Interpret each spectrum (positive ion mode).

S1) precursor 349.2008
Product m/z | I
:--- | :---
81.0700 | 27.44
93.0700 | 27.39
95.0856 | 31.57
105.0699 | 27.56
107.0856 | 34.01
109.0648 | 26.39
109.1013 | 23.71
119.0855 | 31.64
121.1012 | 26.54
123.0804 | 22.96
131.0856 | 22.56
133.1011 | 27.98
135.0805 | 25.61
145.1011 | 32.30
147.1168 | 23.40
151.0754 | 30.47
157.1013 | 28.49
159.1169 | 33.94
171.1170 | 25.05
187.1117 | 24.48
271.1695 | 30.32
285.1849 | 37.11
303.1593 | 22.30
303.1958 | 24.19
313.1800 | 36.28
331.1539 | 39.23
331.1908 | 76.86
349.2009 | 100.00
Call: C20H29O5+; most likely C20H28O5 as [M+H]+. No structure assigned. Confidence 0.89. Eluted at 8.0 min.
Fragment ions: 349.2009 C20H29O5+ (precursor); 331.1908 C20H27O4+ loss of H2O; 313.1800 C20H25O3+ loss of 2 H2O; 303.1958 C19H27O3+ loss of CH2O2; 303.1593 C18H23O4+ loss of C2H6O; 285.1849 C19H25O2+ loss of CH2O2 + H2O; 271.1695 C18H23O2+ loss of C2H6O3; 187.1117 C13H15O+ loss of C7H14O4; 171.1170 C13H15+ loss of C7H14O5; 159.1169 C12H15+ loss of C8H14O5; 157.1013 C12H13+ loss of C8H16O5; 151.0754 C9H11O2+ loss of C11H18O3; 147.1168 C11H15+; 145.1011 C11H13+; 135.0805 C9H11O+; 133.1011 C10H13+; 131.0856 C10H11+; 123.0804 C8H11O+; 121.1012 C9H13+; 119.0855 C9H11+; 109.1013 C8H13+; 109.0648 C7H9O+; 107.0856 C8H11+; 105.0699 C8H9+; 95.0856 C7H11+; 93.0700 C7H9+; 81.0700 C6H9+

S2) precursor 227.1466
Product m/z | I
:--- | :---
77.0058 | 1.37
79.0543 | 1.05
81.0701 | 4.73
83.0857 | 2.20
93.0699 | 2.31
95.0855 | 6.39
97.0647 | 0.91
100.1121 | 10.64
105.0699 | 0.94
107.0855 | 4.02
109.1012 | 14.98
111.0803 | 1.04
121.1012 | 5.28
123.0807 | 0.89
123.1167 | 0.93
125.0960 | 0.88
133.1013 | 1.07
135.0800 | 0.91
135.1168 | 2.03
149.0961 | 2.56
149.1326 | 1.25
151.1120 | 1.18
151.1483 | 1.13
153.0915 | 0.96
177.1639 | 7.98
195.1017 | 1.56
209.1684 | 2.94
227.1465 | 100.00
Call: C13H23OS+; most likely C13H22OS as [M+H]+. No structure assigned. A better scan would help confirm this. Confidence 0.82. Eluted at 8.1 min.
Fragment ions: 227.1465 C13H23OS+ (precursor); 177.1639 C13H21+ loss of H2OS; 151.1483 C11H19+ loss of C2H4OS; 151.1120 C10H15O+ loss of C3H8S; 149.1326 C11H17+ loss of C2H6OS; 149.0961 C10H13O+ loss of C3H10S; 135.1168 C10H15+ loss of C3H8OS; 135.0800 C9H11O+ loss of C4H12S; 133.1013 C10H13+ loss of C3H10OS; 125.0960 C8H13O+ loss of C5H10S; 123.1167 C9H15+ loss of C4H8OS; 123.0807 C8H11O+ loss of C5H12S; 121.1012 C9H13+ loss of C4H10OS; 111.0803 C7H11O+ loss of C6H12S; 109.1012 C8H13+ loss of C5H10OS; 107.0855 C8H11+ loss of C5H12OS; 105.0699 C8H9+ loss of C5H14OS; 97.0647 C6H9O+ loss of C7H14S; 95.0855 C7H11+ loss of C6H12OS; 93.0699 C7H9+ loss of C6H14OS; 83.0857 C6H11+ loss of C7H12OS; 81.0701 C6H9+ loss of C7H14OS; 79.0543 C6H7+ loss of C7H16OS; 77.0058 C2H5OS+ loss of C11H18

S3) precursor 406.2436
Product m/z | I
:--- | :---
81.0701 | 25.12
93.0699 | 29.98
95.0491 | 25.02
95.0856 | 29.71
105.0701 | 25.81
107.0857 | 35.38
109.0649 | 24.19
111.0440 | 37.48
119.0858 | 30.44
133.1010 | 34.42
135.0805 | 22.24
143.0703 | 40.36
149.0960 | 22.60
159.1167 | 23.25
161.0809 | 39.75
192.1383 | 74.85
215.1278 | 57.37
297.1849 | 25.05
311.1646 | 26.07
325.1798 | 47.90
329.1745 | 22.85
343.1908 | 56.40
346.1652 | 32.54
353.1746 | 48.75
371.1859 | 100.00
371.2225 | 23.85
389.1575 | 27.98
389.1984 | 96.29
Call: The ion is C19H36NO8+. A better scan would help confirm this. Confidence 0.96. Eluted at 8.1 min.
Fragment ions: 215.1278 C11H19O4+ loss of C8H17NO4; 192.1383 C12H18NO+; 161.0809 C7H13O4+; 159.1167 C12H15+; 149.0960 C10H13O+; 143.0703 C7H11O3+; 135.0805 C9H11O+; 133.1010 C10H13+; 119.0858 C9H11+; 111.0440 C6H7O2+; 109.0649 C7H9O+; 107.0857 C8H11+; 105.0701 C8H9+; 95.0856 C7H11+; 95.0491 C6H7O+; 93.0699 C7H9+; 81.0701 C6H9+

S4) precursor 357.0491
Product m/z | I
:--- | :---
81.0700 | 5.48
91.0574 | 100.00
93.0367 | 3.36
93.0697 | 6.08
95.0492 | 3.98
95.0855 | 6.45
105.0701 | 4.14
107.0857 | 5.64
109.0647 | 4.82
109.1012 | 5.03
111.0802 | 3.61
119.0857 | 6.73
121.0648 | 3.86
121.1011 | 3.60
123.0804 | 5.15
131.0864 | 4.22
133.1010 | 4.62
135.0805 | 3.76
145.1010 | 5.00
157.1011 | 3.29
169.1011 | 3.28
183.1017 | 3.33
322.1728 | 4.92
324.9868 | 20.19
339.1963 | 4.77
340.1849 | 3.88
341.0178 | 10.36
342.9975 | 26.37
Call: By mass alone: 123.0804 C8H11O+, 119.0857 C9H11+, 109.1012 C8H13+, 107.0857 C8H11+, 95.0855 C7H11+, 93.0697 C7H9+, 81.0700 C6H9+. Tentative formulas, best first: C15H18ClN2O2S2+ (69% of fragment height). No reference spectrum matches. Eluted at 8.1 min.

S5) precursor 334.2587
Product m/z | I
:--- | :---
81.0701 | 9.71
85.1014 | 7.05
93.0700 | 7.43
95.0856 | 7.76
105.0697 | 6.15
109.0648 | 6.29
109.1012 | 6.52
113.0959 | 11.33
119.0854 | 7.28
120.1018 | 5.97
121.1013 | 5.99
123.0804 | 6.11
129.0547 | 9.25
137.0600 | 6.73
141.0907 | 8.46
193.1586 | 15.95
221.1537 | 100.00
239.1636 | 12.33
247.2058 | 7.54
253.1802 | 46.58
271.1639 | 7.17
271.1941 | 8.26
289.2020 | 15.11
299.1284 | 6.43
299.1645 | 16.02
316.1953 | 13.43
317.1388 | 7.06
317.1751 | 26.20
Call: C17H36NO5+; most likely C17H32O5 as [M+NH4]+. No structure assigned. Confidence 0.89. Eluted at 8.2 min.
Fragment ions: 289.2020 C15H29O5+ loss of C2H7N; 253.1802 C15H25O3+ loss of C2H11NO2; 239.1636 C14H23O3+ loss of C3H13NO2; 221.1537 C14H21O2+ loss of C3H15NO3; 141.0907 C8H13O2+ loss of C9H23NO3; 137.0600 C8H9O2+ loss of C9H27NO3; 129.0547 C6H9O3+; 123.0804 C8H11O+; 121.1013 C9H13+; 119.0854 C9H11+; 113.0959 C7H13O+; 109.1012 C8H13+; 109.0648 C7H9O+; 105.0697 C8H9+; 95.0856 C7H11+; 93.0700 C7H9+; 85.1014 C6H13+; 81.0701 C6H9+

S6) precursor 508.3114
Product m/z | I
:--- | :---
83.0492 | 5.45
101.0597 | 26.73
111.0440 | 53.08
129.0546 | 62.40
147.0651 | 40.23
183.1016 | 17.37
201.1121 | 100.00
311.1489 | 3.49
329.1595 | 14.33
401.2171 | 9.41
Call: Likely O=C(CCCCC(=O)OCCCCOC(=O)CCCCC(=O)OCCCCO)OCCCCO (C24H42O10, [M+NH4]+). Confidence 0.78. Eluted at 8.2 min.
Fragment ions: 201.1121 C10H17O4+ (*C(=O)CCCCC(=O)OCCCCO); 183.1016 C10H15O3+; 147.0651 C6H11O4+; 129.0546 C6H9O3+; 111.0440 C6H7O2+; 101.0597 C5H9O2+; 83.0492 C5H7O+
Candidates for C24H42O10 [M+NH4]+, with the chance of each: O=C(CCCCC(=O)OCCCCOC(=O)CCCCC(=O)OCCCCO)OCCCCO 0.78; not listed 0.22

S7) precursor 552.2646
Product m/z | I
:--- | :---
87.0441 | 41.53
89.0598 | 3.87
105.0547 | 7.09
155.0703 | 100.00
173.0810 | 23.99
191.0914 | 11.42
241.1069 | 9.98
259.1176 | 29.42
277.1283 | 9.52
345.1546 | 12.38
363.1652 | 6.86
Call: Likely CC(O)CC(=O)OC(C)CC(=O)OC(C)CC(=O)OC(C)CC(=O)OC(C)CC(=O)OC(C)CC(=O)O (C24H38O13, [M+NH4]+). Class: Carboxylic acids and derivatives. Confidence 0.76. Eluted at 8.2 min.
Fragment ions: 363.1652 C16H27O9+ loss of C8H15NO4; 345.1546 C16H25O8+; 277.1283 C12H21O7+; 259.1176 C12H19O6+; 241.1069 C12H17O5+; 191.0914 C8H15O5+; 173.0810 C8H13O4+; 155.0703 C8H11O3+; 105.0547 C4H9O3+; 87.0441 C4H7O2+
Candidates for C24H38O13 [M+NH4]+, with the chance of each: CC(O)CC(=O)OC(C)CC(=O)OC(C)CC(=O)OC(C)CC(=O)OC(C)CC(=O)OC(C)CC(=O)O 0.76; not listed 0.24

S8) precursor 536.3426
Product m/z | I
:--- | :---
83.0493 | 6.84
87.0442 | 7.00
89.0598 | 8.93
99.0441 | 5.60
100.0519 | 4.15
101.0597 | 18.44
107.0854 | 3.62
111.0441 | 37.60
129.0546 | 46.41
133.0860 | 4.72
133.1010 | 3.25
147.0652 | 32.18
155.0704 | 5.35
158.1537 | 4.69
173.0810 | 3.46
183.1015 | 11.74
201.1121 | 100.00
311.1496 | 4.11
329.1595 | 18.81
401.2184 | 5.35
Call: C26H50NO10+; most likely C26H46O10 as [M+NH4]+. No structure assigned. Confidence 0.80. Eluted at 8.2 min.
Fragment ions: 201.1121 C10H17O4+; 183.1015 C10H15O3+; 158.1537 C9H20NO+; 155.0704 C8H11O3+; 147.0652 C6H11O4+; 133.0860 C6H13O3+; 129.0546 C6H9O3+; 111.0441 C6H7O2+; 101.0597 C5H9O2+; 99.0441 C5H7O2+; 89.0598 C4H9O2+; 87.0442 C4H7O2+; 83.0493 C5H7O+

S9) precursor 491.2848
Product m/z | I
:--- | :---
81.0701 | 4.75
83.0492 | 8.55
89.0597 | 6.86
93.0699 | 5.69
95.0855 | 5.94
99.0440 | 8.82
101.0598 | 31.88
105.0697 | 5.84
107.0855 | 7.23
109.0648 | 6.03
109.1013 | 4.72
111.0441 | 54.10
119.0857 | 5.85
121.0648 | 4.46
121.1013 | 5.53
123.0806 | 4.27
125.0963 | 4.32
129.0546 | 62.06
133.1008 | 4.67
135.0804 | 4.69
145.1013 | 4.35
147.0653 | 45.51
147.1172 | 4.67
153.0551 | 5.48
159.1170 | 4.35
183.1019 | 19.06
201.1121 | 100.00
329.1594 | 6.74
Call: [M+H]+ of C24H42O10; best candidate, uncertain: O=C(CCCCC(=O)OCCCCOC(=O)CCCCC(=O)OCCCCO)OCCCCO. Class: Carboxylic acids and derivatives. Confidence 0.69. Eluted at 8.2 min.
Fragment ions: 329.1594 C16H25O7+ loss of C8H18O3; 201.1121 C10H17O4+; 183.1019 C10H15O3+; 159.1170 C12H15+; 153.0551 C8H9O3+; 147.1172 C11H15+; 147.0653 C6H11O4+; 145.1013 C11H13+; 135.0804 C9H11O+; 133.1008 C10H13+; 129.0546 C6H9O3+; 125.0963 C8H13O+; 123.0806 C8H11O+; 121.1013 C9H13+; 121.0648 C8H9O+; 119.0857 C9H11+; 111.0441 C6H7O2+; 109.1013 C8H13+; 109.0648 C7H9O+; 107.0855 C8H11+; 105.0697 C8H9+; 101.0598 C5H9O2+; 99.0440 C5H7O2+; 95.0855 C7H11+; 93.0699 C7H9+; 89.0597 C4H9O2+; 83.0492 C5H7O+; 81.0701 C6H9+
Candidates for C24H42O10 [M+H]+, with the chance of each: O=C(CCCCC(=O)OCCCCOC(=O)CCCCC(=O)OCCCCO)OCCCCO 0.69; not listed 0.31

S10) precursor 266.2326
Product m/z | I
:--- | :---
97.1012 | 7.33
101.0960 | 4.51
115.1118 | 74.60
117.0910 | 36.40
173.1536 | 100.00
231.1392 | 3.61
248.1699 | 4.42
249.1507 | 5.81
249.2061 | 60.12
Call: [M+NH4]+ of C13H28O4; best candidate, uncertain: Tri(propylene glycol) butyl ether, CCCCOCC(C)OCC(C)OCC(C)O. Confidence 0.70. Eluted at 8.2 min.
Fragment ions: 249.2061 C13H29O4+ loss of NH3; 173.1536 C10H21O2+ loss of C3H11NO2; 117.0910 C6H13O2+ loss of C7H19NO2; 115.1118 C7H15O+ loss of C6H17NO3; 101.0960 C6H13O+ loss of C7H19NO3; 97.1012 C7H13+ loss of C6H19NO4
Candidates for C13H28O4 [M+NH4]+, with the chance of each: Tri(propylene glycol) butyl ether, CCCCOCC(C)OCC(C)OCC(C)O 0.70; 3-[3-(3-butoxypropoxy)propoxy]propan-1-ol, CCCCOCCCOCCCOCCCO 0.08; not listed 0.22

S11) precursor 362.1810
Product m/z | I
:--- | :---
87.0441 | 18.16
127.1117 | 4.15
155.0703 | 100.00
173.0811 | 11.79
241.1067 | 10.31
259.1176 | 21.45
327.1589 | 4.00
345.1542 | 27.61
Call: [M+NH4]+ of C16H24O8; best candidate, uncertain: CC1CC(=O)OC(C)CC(=O)OC(C)CC(=O)OC(C)CC(=O)O1. Confidence 0.53. Eluted at 8.3 min.
Fragment ions: 345.1542 C16H25O8+ loss of NH3; 259.1176 C12H19O6+ loss of C4H9NO2; 241.1067 C12H17O5+ loss of C4H11NO3; 173.0811 C8H13O4+ loss of C8H15NO4; 155.0703 C8H11O3+; 127.1117 C8H15O+; 87.0441 C4H7O2+
Candidates for C16H24O8 [M+NH4]+, with the chance of each: CC1CC(=O)OC(C)CC(=O)OC(C)CC(=O)OC(C)CC(=O)O1 0.53; not listed 0.47

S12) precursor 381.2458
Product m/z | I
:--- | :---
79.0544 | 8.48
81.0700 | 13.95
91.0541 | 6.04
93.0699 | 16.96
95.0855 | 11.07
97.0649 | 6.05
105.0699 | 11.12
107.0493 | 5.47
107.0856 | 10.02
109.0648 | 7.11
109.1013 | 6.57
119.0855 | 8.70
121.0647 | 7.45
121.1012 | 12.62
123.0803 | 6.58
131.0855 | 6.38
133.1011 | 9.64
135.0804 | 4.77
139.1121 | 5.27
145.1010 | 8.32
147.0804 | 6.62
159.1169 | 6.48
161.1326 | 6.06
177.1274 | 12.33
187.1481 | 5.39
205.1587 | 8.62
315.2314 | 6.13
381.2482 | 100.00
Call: Tentative formulas, best first: C22H37O3S+ (100% of fragment height). Under C22H37O3S+: assigned ions: 315.2314 C21H31O2+, 205.1587 C14H21O+, 187.1481 C14H19+, 177.1274 C12H17O+, 161.1326 C12H17+, 159.1169 C12H15+, 147.0804 C10H11O+, 145.1010 C11H13+, 139.1121 C9H15O+, 135.0804 C9H11O+, 133.1011 C10H13+, 131.0855 C10H11+, 123.0803 C8H11O+, 121.1012 C9H13+, 121.0647 C8H9O+, 119.0855 C9H11+, 109.1013 C8H13+, 109.0648 C7H9O+, 107.0856 C8H11+, 107.0493 C7H7O+, 105.0699 C8H9+, 97.0649 C6H9O+, 95.0855 C7H11+, 93.0699 C7H9+, 91.0541 C7H7+, 81.0700 C6H9+, 79.0544 C6H7+. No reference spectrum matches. Eluted at 8.3 min.

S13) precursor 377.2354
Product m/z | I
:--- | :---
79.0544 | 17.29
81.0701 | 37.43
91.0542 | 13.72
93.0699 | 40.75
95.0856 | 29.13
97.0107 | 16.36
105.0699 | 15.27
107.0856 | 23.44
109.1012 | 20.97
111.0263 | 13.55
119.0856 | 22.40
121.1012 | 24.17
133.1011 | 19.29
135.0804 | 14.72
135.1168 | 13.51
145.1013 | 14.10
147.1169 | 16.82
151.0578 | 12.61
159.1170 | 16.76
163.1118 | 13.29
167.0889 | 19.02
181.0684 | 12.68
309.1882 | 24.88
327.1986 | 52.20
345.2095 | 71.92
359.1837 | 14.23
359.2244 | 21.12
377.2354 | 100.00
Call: Losses from the precursor: H2O to 359.2244, CH4O to 345.2095. Tentative formulas, best first: C19H37O5S+ (96% of fragment height). The first would be C19H36O5S as [M+H]+. Under C19H37O5S+: fragments: 359.2244 C19H35O4S+, 345.2095 C18H33O4S+, 327.1986 C18H31O3S+, 309.1882 C18H29O2S+, 181.0684 C10H13OS+, 167.0889 C10H15S+, 163.1118 C11H15O+, 159.1170 C12H15+, 151.0578 C9H11S+, 147.1169 C11H15+, 145.1013 C11H13+, 135.1168 C10H15+, 135.0804 C9H11O+, 133.1011 C10H13+, 121.1012 C9H13+, 119.0856 C9H11+, 111.0263 C6H7S+, 109.1012 C8H13+, 107.0856 C8H11+, 105.0699 C8H9+, 97.0107 C5H5S+, 95.0856 C7H11+, 93.0699 C7H9+, 91.0542 C7H7+, 81.0701 C6H9+, 79.0544 C6H7+. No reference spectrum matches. Eluted at 8.4 min.

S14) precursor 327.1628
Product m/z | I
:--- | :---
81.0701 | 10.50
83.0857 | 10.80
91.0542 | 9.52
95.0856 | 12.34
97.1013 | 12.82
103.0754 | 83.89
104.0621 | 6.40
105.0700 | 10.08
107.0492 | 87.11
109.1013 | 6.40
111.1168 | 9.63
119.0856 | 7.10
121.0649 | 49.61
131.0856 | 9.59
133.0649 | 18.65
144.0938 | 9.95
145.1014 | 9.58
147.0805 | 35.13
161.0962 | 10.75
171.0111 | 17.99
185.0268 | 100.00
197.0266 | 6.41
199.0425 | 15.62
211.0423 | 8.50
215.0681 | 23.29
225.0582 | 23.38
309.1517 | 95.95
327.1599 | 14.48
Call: Tentative composition C17H27O4S+. Confidence 0.76. Eluted at 8.4 min.
Fragment ions: 327.1599 C17H27O4S+ (precursor); 309.1517 C17H25O3S+ loss of H2O; 225.0582 C11H13O3S+ loss of C6H14O; 211.0423 C10H11O3S+ loss of C7H16O; 199.0425 C9H11O3S+ loss of C8H16O; 197.0266 C9H9O3S+ loss of C8H18O; 185.0268 C8H9O3S+ loss of C9H18O; 171.0111 C7H7O3S+ loss of C10H20O; 161.0962 C11H13O+ loss of C6H14O3S; 147.0805 C10H11O+ loss of C7H16O3S; 145.1014 C11H13+ loss of C6H14O4S; 133.0649 C9H9O+ loss of C8H18O3S; 131.0856 C10H11+ loss of C7H16O4S; 121.0649 C8H9O+; 119.0856 C9H11+; 111.1168 C8H15+; 109.1013 C8H13+; 107.0492 C7H7O+; 105.0700 C8H9+; 103.0754 C5H11O2+; 97.1013 C7H13+; 95.0856 C7H11+; 91.0542 C7H7+; 83.0857 C6H11+; 81.0701 C6H9+

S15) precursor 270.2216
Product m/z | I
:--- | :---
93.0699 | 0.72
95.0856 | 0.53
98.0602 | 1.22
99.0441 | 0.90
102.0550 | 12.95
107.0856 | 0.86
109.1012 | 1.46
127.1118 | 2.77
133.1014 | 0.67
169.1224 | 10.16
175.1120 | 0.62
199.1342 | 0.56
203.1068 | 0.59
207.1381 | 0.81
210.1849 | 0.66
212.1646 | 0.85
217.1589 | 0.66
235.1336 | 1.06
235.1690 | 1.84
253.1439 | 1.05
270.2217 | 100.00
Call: By mass alone: 133.1014 C10H13+, 109.1012 C8H13+, 107.0856 C8H11+, 93.0699 C7H9+. No confident formula. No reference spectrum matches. Eluted at 8.5 min.

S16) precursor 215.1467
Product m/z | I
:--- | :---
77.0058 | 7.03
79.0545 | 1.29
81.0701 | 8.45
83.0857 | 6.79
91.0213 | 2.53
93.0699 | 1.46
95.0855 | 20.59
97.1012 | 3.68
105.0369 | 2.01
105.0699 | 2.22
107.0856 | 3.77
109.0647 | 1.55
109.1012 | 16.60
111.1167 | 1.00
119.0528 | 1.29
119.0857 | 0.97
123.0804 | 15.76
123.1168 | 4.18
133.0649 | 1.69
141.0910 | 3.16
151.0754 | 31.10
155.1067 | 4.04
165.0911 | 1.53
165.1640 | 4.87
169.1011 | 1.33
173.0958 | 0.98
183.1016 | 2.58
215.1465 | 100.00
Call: C12H23OS+; most likely C12H22OS as [M+H]+. No structure assigned. Confidence 0.87. Eluted at 8.5 min.
Fragment ions: 215.1465 C12H23OS+ (precursor); 165.1640 C12H21+ loss of H2OS; 123.1168 C9H15+ loss of C3H8OS; 123.0804 C8H11O+ loss of C4H12S; 119.0528 C5H11OS+ loss of C7H12; 109.1012 C8H13+ loss of C4H10OS; 109.0647 C7H9O+ loss of C5H14S; 107.0856 C8H11+ loss of C4H12OS; 105.0699 C8H9+ loss of C4H14OS; 105.0369 C4H9OS+ loss of C8H14; 97.1012 C7H13+ loss of C5H10OS; 95.0855 C7H11+ loss of C5H12OS; 93.0699 C7H9+ loss of C5H14OS; 91.0213 C3H7OS+ loss of C9H16; 83.0857 C6H11+ loss of C6H12OS; 81.0701 C6H9+ loss of C6H14OS; 79.0545 C6H7+ loss of C6H16OS; 77.0058 C2H5OS+ loss of C10H18

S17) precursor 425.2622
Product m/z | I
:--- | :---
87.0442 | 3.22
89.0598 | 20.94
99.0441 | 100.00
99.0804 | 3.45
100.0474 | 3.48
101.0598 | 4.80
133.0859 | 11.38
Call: Tentative composition C20H38N2NaO6+. This ion alone may not settle the call. Confidence 0.51. Eluted at 8.5 min.
Fragment ions: 133.0859 C6H13O3+; 101.0598 C5H9O2+; 99.0441 C5H7O2+; 89.0598 C4H9O2+

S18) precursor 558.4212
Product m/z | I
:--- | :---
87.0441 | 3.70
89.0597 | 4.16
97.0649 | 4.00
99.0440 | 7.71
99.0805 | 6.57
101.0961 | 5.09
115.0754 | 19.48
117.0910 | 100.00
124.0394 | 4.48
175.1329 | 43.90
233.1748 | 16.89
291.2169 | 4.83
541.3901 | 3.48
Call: [M+NH4]+ of C27H56O10; best candidate, uncertain: PPG (9), CC(O)COC(C)COC(C)COC(C)COC(C)COC(C)COC(C)COC(C)COC(C)CO. Confidence 0.65. Eluted at 8.7 min.
Fragment ions: 291.2169 C15H31O5+; 233.1748 C12H25O4+; 175.1329 C9H19O3+; 117.0910 C6H13O2+; 115.0754 C6H11O2+; 101.0961 C6H13O+; 99.0805 C6H11O+; 99.0440 C5H7O2+; 89.0597 C4H9O2+
Candidates for C27H56O10 [M+NH4]+, with the chance of each: PPG (9), CC(O)COC(C)COC(C)COC(C)COC(C)COC(C)COC(C)COC(C)COC(C)CO 0.65; not listed 0.35

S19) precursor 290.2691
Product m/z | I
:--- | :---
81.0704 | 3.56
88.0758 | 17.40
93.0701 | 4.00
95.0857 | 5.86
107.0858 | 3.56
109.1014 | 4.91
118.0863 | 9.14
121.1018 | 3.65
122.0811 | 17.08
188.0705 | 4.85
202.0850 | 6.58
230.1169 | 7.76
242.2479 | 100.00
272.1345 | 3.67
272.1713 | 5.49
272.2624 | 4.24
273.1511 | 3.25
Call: C16H36NO3+; most likely C16H35NO3 as [M+H]+. No structure assigned. Confidence 0.74. Eluted at 8.7 min.
Fragment ions: 242.2479 C15H32NO+ loss of CH4O2; 122.0811 C4H12NO3+ loss of C12H24; 118.0863 C5H12NO2+ loss of C11H24O; 109.1014 C8H13+ loss of C8H23NO3; 95.0857 C7H11+ loss of C9H25NO3; 88.0758 C4H10NO+
Candidates for C16H35NO3 [M+H]+, with the chance of each: N,N-bis(2-hydroxyethyl)dodecan-1-amine oxide, CCCCCCCCCCCC[N+]([O-])(CCO)CCO 0.46; not listed 0.54

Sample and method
Source given for the study: environmental samples
Mass spectrometer: Q Exactive
Study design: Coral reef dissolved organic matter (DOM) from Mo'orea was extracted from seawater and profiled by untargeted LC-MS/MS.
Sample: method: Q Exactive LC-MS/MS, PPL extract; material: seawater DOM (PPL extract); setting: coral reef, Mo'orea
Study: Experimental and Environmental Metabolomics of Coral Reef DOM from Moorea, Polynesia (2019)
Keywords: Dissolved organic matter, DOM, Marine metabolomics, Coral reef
